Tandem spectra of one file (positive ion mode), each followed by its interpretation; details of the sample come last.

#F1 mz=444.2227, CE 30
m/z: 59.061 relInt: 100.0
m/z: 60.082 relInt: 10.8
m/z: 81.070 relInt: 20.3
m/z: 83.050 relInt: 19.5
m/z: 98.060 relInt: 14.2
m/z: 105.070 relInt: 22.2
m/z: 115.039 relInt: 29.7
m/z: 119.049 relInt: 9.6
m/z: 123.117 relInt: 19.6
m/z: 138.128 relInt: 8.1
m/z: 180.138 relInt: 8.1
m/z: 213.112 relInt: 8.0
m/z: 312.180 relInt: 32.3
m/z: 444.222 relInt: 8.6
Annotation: Low-mass fragments fit 138.128 C9H16N+, 115.039 C5H7O3+, 105.070 C8H9+, 98.060 C5H8NO+, 83.050 C5H7O+, 81.070 C6H9+. No confident formula. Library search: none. Retention 1.8 min.

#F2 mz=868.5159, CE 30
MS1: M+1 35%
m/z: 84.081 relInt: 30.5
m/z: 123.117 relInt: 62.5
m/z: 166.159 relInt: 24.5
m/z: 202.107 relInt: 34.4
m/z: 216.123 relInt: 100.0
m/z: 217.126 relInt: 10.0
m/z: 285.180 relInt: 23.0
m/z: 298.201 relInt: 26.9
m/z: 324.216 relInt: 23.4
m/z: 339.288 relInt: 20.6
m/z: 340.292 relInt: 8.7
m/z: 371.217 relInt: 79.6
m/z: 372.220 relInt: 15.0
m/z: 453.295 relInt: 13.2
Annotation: Low-mass fragments fit 166.159 C11H20N+, 84.081 C5H10N+. No confident formula. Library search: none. Retention 1.8 min.

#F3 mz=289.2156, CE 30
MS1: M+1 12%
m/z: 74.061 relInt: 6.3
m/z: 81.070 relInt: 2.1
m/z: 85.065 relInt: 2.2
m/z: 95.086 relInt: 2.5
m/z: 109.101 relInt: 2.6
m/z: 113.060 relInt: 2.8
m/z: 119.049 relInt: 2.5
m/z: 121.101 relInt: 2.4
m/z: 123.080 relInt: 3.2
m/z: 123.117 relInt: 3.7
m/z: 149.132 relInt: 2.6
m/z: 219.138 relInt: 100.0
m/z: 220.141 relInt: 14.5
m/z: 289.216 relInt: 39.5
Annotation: Tentative composition C19H29O2+. (p = 0.62). Retention 1.8 min.
Assigned peaks: 219.138 C14H19O2+ loss of C5H10; 289.216 C19H29O2+ (precursor)

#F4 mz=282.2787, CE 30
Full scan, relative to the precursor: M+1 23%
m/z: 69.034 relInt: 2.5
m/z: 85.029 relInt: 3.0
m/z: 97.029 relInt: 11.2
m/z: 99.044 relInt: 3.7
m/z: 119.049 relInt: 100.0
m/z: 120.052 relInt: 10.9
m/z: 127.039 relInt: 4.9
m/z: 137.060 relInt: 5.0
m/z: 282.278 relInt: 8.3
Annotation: Tentative composition C18H36NO+. Retention 1.8 min.

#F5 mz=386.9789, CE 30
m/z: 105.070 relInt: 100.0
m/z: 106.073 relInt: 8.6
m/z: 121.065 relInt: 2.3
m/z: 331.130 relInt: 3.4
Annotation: Low-mass fragments fit 105.070 C8H9+. Ranked ion formulas (unconfirmed): C17H12BrN2O2S+, score 0.17. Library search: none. The spectrum may be mixed. Retention 1.8 min.

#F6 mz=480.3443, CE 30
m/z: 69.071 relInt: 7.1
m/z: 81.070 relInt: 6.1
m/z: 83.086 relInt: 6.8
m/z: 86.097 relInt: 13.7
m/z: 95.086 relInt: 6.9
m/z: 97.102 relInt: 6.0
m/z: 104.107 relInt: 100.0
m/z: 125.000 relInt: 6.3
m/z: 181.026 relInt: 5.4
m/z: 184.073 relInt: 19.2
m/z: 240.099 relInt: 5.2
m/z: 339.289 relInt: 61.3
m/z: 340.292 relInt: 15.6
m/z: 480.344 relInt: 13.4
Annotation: C24H51NO6P+; most likely C24H50NO6P as [M+H]+. No structure assigned. (p = 0.94) The spectrum may be mixed. Retention 1.8 min.
Assigned peaks: 69.071 C5H9+; 81.070 C6H9+; 83.086 C6H11+; 86.097 C5H12N+; 95.086 C7H11+; 97.102 C7H13+; 104.107 C5H14NO+; 125.000 C2H6O4P+; 181.026 C5H10O5P+; 184.073 C5H15NO4P+; 480.344 C24H51NO6P+ (precursor)

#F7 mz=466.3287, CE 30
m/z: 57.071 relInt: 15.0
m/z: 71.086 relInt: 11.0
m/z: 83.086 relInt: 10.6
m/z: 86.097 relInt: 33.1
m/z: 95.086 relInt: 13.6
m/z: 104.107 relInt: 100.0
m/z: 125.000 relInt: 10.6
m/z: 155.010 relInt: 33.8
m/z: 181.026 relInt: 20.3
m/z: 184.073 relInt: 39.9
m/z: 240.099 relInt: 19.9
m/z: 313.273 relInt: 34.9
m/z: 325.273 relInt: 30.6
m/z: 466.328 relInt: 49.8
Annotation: Tentatively the lipid LPC O-15:1 (C23H48NO6P, [M+H]+). (p = 0.54). Retention 1.7 min.
Assigned peaks: 57.071 C4H9+; 71.086 C5H11+; 83.086 C6H11+; 86.097 C5H12N+; 95.086 C7H11+; 104.107 C5H14NO+; 125.000 C2H6O4P+; 155.010 C3H8O5P+; 181.026 C5H10O5P+; 184.073 C5H15NO4P+; 240.099 C8H19NO5P+; 325.273 C20H37O3+; 466.328 C23H49NO6P+ (precursor)

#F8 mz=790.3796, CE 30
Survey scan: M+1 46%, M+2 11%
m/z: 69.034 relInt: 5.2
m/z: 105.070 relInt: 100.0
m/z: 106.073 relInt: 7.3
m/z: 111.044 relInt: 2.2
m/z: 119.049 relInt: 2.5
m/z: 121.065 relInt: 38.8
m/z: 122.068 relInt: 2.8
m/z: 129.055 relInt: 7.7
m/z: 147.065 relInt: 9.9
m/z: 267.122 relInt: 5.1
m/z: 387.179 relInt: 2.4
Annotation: C44H56NO12+; most likely C22H26O6 as [2M+NH4]+. No structure assigned. This ion alone may not settle the call. (p = 0.86). Retention 1.7 min.
Assigned peaks: 69.034 C4H5O+; 105.070 C8H9+; 121.065 C8H9O+; 129.055 C6H9O3+; 147.065 C6H11O4+

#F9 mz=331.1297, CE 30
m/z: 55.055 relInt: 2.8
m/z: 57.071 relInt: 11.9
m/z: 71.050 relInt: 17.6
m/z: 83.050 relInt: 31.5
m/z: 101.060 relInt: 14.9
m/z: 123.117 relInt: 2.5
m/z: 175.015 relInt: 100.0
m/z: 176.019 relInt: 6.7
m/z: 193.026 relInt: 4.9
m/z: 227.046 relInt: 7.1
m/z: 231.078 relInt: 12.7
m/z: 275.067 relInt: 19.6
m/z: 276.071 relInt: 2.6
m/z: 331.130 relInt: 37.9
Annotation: Mass differences fit C4H8 to 275.067. Low-mass fragments fit 101.060 C5H9O2+, 83.050 C5H7O+, 71.050 C4H7O+. No confident formula. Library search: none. Retention 1.7 min.

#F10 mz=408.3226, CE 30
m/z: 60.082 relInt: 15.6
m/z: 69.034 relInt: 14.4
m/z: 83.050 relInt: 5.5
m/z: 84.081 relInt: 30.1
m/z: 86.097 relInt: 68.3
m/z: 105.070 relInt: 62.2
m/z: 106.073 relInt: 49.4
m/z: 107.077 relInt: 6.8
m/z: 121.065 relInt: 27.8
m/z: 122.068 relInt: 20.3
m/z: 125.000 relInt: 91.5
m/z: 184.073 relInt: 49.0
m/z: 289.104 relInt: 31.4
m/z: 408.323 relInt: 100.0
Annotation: Tentative composition C21H47NO4P+. (p = 0.68). Retention 1.7 min.
Assigned peaks: 60.082 C3H10N+; 69.034 C4H5O+; 83.050 C5H7O+; 84.081 C5H10N+; 86.097 C5H12N+; 105.070 C8H9+; 121.065 C8H9O+; 125.000 C2H6O4P+; 184.073 C5H15NO4P+; 408.323 C21H47NO4P+ (precursor)

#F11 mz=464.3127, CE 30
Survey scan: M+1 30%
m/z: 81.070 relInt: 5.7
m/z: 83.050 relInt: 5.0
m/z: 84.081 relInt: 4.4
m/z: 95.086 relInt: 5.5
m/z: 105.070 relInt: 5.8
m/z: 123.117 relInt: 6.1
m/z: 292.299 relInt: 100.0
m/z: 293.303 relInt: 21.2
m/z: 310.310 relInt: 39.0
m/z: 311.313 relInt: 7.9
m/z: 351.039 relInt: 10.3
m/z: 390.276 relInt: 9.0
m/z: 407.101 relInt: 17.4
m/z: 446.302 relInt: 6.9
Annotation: Composition C23H47NO6P+; not identified further. Retention 1.8 min.

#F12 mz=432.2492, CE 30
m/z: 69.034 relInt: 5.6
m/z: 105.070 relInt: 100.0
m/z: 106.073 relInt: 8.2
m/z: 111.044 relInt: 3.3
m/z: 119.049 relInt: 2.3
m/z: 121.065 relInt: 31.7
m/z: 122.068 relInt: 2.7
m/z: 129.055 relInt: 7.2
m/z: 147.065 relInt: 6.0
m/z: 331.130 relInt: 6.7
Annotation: Ranked ion formulas (unconfirmed): C23H34N3O5+, score 0.66. If right, neutral C23H33N3O5, [M+H]+. Assuming C23H34N3O5+: peaks explained: 331.130 C17H19N2O5+, 147.065 C6H11O4+, 129.055 C6H9O3+, 121.065 C8H9O+, 105.070 C8H9+, 69.034 C4H5O+. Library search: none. The spectrum may be mixed. Retention 1.9 min.

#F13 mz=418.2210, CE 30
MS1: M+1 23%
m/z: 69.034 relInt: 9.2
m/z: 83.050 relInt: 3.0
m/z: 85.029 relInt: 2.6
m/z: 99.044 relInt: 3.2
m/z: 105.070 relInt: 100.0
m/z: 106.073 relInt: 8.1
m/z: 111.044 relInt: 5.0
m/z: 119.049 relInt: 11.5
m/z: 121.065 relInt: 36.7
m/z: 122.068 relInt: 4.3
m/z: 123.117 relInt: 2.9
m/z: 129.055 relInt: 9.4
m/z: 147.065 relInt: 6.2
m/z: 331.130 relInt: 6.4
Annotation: C23H32NO6+; most likely C23H28O6 as [M+NH4]+. No structure assigned. (p = 0.72). Retention 1.9 min.
Structure candidates for C23H28O6 [M+NH4]+, most likely first: Cc1ccc(C2OC(C(O)CO)C3OC(c4ccc(C)cc4)OC(C)C3O2)cc1 (in silico) 0.08; Cc1ccc(C2COC3COC(c4ccc(C)cc4)OC3C(C(O)CO)O2)cc1 0.04; Cc1ccc(C2OC3COC(c4ccc(C)c(C)c4)OC3C(C(O)CO)O2)cc1 0.04; not listed 0.84
Assigned peaks: 69.034 C4H5O+; 105.070 C8H9+; 111.044 C6H7O2+; 119.049 C8H7O+; 121.065 C8H9O+; 129.055 C6H9O3+; 147.065 C6H11O4+

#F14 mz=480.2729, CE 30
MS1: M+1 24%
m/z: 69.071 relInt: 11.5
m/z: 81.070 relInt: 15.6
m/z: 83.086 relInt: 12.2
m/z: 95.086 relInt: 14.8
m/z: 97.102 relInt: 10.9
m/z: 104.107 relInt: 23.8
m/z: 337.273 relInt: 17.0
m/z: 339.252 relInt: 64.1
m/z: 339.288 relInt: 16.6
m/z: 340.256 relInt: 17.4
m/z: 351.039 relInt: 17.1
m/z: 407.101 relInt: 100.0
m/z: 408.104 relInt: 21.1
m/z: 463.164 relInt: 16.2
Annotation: Low-mass fragments fit 104.107 C5H14NO+, 97.102 C7H13+, 95.086 C7H11+, 83.086 C6H11+, 81.070 C6H9+, 69.071 C5H9+. No confident formula. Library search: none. Retention 1.7 min.

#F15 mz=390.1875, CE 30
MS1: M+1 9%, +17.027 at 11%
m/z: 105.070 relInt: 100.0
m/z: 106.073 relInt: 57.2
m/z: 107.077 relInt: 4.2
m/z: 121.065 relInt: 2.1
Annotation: Low-mass fragments fit 105.070 C8H9+. Ranked ion formulas (unconfirmed): C16H28N3O8+, score 0.09. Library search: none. Retention 1.7 min.

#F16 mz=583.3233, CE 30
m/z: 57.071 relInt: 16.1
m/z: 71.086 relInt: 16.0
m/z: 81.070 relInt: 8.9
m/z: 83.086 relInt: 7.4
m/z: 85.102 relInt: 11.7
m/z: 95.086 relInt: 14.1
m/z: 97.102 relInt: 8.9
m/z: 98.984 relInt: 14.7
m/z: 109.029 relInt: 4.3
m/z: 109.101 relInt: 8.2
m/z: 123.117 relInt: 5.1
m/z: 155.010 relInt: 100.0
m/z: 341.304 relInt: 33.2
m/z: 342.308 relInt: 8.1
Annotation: Likely the lipid LPI 18:0 (C27H53O12P, [M+H-H2O]+). (p = 0.83). Retention 1.7 min.
Assigned peaks: 57.071 C4H9+; 71.086 C5H11+; 81.070 C6H9+; 83.086 C6H11+; 85.102 C6H13+; 95.086 C7H11+; 97.102 C7H13+; 98.984 H4O4P+; 109.029 C6H5O2+; 109.101 C8H13+; 155.010 C3H8O5P+; 341.304 C21H41O3+

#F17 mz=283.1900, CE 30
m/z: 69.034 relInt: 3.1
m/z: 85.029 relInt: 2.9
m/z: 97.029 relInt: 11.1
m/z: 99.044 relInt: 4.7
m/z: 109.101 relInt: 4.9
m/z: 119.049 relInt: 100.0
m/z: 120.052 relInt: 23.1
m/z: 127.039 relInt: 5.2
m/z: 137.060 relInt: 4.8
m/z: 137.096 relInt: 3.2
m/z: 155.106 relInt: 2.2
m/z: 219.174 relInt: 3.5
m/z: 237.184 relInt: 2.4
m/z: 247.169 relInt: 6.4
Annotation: Tentative composition C16H27O4+. (p = 0.59) The spectrum may be mixed. Retention 1.9 min.
Assigned peaks: 97.029 C5H5O2+; 99.044 C5H7O2+; 109.101 C8H13+; 119.049 C8H7O+; 127.039 C6H7O3+; 137.060 C8H9O2+

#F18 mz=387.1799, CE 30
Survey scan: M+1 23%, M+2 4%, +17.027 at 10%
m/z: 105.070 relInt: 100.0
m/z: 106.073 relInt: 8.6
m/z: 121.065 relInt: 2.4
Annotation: Tentatively Cc1ccc(C2OC3COC(c4ccc(C)cc4)OC3C(C(O)CO)O2)cc1 or a related isomer (C22H26O6, [M+H]+). (p = 0.52). Retention 1.8 min.
Structure candidates for C22H26O6 [M+H]+, most likely first: Cc1ccc(C2OC3COC(c4ccc(C)cc4)OC3C(C(O)CO)O2)cc1 0.36; Cc1ccc(C2OCC(C3OC(c4ccc(C)cc4)OC3C(O)CO)O2)cc1 0.05; Cc1ccc(C2OCC(C(O)C(O)C3COC(c4ccc(C)cc4)O3)O2)cc1 0.04; not listed 0.55
Assigned peaks: 105.070 C8H9+

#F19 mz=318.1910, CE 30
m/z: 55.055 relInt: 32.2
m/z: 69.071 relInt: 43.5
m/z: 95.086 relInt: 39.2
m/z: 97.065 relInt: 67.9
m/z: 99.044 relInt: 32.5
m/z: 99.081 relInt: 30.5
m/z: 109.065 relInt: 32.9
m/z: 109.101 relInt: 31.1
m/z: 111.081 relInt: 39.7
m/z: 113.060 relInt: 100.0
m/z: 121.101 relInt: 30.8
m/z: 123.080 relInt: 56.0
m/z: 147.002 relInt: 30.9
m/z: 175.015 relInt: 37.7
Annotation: C15H28NO6+; most likely C15H24O6 as [M+NH4]+. No structure assigned. (p = 0.84). Retention 1.9 min.
Assigned peaks: 55.055 C4H7+; 69.071 C5H9+; 95.086 C7H11+; 97.065 C6H9O+; 99.044 C5H7O2+; 99.081 C6H11O+; 109.065 C7H9O+; 109.101 C8H13+; 111.081 C7H11O+; 113.060 C6H9O2+; 121.101 C9H13+; 123.080 C8H11O+

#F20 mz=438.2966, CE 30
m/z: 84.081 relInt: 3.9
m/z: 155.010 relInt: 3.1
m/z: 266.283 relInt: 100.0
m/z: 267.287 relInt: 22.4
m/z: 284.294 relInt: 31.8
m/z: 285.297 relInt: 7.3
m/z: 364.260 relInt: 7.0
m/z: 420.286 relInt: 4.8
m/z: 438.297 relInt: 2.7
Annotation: Composition C21H45NO6P+; not identified further. Retention 1.7 min.

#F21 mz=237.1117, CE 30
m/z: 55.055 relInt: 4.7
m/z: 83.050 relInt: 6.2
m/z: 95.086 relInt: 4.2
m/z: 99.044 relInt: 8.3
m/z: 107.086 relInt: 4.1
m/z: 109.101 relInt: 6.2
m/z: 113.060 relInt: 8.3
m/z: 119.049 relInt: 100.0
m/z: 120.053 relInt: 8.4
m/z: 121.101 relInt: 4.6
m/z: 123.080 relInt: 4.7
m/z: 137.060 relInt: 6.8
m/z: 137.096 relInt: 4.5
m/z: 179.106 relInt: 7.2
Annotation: C13H17O4+; most likely C13H16O4 as [M+H]+. No structure assigned. A better scan would help confirm this. (p = 0.90) The spectrum may be mixed. Retention 1.9 min.
Assigned peaks: 55.055 C4H7+; 83.050 C5H7O+; 95.086 C7H11+; 99.044 C5H7O2+; 107.086 C8H11+; 109.101 C8H13+; 113.060 C6H9O2+; 119.049 C8H7O+; 121.101 C9H13+; 123.080 C8H11O+; 137.060 C8H9O2+; 137.096 C9H13O+; 179.106 C11H15O2+ loss of C2H2O2

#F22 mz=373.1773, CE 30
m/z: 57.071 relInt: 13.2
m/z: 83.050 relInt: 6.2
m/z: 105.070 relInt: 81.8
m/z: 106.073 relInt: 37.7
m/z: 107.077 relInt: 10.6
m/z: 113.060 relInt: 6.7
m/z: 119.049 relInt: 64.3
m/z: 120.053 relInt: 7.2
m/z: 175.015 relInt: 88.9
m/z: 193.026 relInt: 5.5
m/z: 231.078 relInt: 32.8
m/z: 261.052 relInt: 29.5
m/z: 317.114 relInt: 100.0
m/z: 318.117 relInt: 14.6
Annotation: Low-mass fragments fit 113.060 C6H9O2+, 105.070 C8H9+, 83.050 C5H7O+. Ranked ion formulas (unconfirmed): C23H26NaO3+, score 0.08. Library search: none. Retention 1.8 min.

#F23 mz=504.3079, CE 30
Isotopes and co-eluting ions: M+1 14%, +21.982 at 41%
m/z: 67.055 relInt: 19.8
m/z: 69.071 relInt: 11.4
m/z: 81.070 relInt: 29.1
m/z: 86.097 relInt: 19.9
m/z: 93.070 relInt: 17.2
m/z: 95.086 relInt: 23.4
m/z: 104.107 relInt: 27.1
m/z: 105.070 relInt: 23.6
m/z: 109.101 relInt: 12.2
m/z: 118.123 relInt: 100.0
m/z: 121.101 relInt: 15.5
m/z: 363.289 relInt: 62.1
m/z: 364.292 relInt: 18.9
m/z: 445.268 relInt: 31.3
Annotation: Tentative composition C25H47NO7P+. (p = 0.58). Retention 1.8 min.
Assigned peaks: 67.055 C5H7+; 69.071 C5H9+; 81.070 C6H9+; 86.097 C5H12N+; 93.070 C7H9+; 95.086 C7H11+; 104.107 C5H14NO+; 105.070 C8H9+; 109.101 C8H13+; 118.123 C6H16NO+; 121.101 C9H13+; 363.289 C23H39O3+

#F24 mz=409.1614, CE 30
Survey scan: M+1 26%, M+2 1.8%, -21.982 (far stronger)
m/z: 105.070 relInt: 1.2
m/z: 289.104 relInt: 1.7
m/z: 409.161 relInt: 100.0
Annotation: Tentative composition C22H26NaO6+. Retention 1.8 min.

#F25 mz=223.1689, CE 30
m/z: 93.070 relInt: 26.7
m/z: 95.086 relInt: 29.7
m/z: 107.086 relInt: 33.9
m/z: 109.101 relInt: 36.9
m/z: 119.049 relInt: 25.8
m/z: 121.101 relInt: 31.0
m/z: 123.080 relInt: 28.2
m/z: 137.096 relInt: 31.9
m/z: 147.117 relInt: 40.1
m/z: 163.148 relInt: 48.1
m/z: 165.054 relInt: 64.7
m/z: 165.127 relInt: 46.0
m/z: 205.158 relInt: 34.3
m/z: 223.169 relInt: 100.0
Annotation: Composition C14H23O2+; not identified further. (p = 1.00). Retention 1.8 min.
Assigned peaks: 93.070 C7H9+; 95.086 C7H11+; 107.086 C8H11+; 109.101 C8H13+; 119.049 C8H7O+; 121.101 C9H13+; 123.080 C8H11O+; 137.096 C9H13O+ loss of C5H10O; 147.117 C11H15+ loss of C3H8O2; 163.148 C12H19+ loss of C2H4O2; 165.127 C11H17O+ loss of C3H6O; 205.158 C14H21O+ loss of H2O; 223.169 C14H23O2+ (precursor)

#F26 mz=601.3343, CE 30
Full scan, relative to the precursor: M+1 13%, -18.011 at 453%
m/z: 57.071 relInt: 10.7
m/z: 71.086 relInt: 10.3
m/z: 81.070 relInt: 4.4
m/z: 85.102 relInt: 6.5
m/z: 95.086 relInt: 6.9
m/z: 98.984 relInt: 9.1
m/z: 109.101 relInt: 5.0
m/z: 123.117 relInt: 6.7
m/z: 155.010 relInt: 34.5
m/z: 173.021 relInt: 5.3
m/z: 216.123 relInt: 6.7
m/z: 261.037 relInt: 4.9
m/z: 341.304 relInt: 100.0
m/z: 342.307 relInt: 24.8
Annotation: Composition C27H54O12P+; not identified further. Retention 1.7 min.

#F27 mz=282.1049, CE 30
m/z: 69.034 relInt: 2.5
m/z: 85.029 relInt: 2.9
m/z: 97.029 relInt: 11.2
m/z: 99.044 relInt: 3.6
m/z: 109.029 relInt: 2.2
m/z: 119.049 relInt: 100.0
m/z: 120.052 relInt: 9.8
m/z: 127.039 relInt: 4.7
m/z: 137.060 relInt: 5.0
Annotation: Composition C14H17O6+; not identified further. The selected precursor is its M+1 isotope peak. (p = 0.93) The spectrum may be mixed. Retention 1.8 min.

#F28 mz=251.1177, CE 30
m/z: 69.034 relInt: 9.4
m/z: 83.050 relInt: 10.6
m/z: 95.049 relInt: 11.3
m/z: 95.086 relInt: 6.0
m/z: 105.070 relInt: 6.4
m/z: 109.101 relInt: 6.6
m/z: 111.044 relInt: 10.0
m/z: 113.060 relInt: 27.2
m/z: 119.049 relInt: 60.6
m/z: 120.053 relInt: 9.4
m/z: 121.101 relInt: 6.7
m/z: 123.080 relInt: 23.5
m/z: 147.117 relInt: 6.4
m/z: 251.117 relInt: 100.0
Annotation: Low-mass fragments fit 147.117 C11H15+, 123.080 C8H11O+, 121.101 C9H13+, 113.060 C6H9O2+, 109.101 C8H13+, 105.070 C8H9+, 95.086 C7H11+, 95.049 C6H7O+, 83.050 C5H7O+, 69.034 C4H5O+. No confident formula. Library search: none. Retention 1.9 min.

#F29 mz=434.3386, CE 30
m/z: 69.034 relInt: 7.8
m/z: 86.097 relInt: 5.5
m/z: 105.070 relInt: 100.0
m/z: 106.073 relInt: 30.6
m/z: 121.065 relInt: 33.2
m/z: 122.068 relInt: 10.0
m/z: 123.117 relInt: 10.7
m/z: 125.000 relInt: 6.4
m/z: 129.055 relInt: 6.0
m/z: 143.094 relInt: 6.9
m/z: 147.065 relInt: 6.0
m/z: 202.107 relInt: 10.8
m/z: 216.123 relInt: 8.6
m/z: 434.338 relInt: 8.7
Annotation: Low-mass fragments fit 129.055 C6H9O3+, 121.065 C8H9O+, 105.070 C8H9+, 86.097 C5H12N+, 69.034 C4H5O+. No confident formula. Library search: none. The spectrum may be mixed. Retention 1.8 min.

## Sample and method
Sample origin: Cricetulus griseus
MS platform: Thermo Q Exactive Orbitrap
Extract: acidified chloroform/methanol (1:2)
Material: Golgi membrane from CHO cells
Run details: Golgi membrane sample; chromatography: Reversed phase; ACQUITY BEH C8 column (2.1 × 100 mm, 1.7 µm)
Data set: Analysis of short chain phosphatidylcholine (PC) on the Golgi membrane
